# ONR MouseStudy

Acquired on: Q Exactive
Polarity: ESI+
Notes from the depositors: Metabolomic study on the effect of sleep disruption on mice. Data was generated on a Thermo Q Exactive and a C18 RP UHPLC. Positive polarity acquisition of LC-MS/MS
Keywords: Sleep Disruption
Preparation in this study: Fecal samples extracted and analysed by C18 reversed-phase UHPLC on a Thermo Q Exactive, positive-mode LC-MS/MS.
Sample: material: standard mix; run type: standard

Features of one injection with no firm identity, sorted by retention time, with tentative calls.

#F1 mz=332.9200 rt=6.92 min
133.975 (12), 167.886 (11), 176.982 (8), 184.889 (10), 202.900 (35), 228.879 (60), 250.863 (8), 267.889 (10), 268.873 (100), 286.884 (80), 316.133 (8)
Reads as inorganic or metal-containing ion.

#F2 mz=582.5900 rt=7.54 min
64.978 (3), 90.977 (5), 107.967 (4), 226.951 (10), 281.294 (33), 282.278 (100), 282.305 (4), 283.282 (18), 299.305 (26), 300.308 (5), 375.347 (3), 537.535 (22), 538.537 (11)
[M+NH4]+ of C36H72N2O2; probably N-[2-(hexadecanoylamino)ethyl]octadecanamide, CCCCCCCCCCCCCCCCCC(=O)NCCNC(=O)CCCCCCCCCCCCCCC or a near isomer.
Candidates for C36H72N2O2 [M+NH4]+, with the chance of each: N-[2-(hexadecanoylamino)ethyl]octadecanamide, CCCCCCCCCCCCCCCCCC(=O)NCCNC(=O)CCCCCCCCCCCCCCC 72%; other 28%
Peak assignments: 281.294 C18H37N2+; 282.278 C18H36NO+; 299.305 C18H39N2O+; 537.535 C34H69N2O2+ loss of C2H7N

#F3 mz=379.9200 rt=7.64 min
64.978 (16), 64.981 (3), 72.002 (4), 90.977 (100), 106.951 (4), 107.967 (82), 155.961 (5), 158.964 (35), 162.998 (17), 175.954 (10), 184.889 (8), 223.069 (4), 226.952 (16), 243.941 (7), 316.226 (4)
Reads as inorganic or metal-containing ion.

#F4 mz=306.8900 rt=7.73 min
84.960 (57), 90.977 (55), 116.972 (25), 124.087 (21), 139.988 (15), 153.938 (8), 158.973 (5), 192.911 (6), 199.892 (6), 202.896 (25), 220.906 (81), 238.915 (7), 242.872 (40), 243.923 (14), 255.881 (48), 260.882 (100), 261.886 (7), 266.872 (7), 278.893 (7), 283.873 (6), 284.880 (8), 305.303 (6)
Reads as inorganic or metal-containing ion.

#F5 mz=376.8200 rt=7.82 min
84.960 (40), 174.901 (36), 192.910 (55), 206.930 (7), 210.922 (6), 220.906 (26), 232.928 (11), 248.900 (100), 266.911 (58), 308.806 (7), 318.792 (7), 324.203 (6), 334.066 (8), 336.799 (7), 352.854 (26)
Reads as inorganic or metal-containing ion.
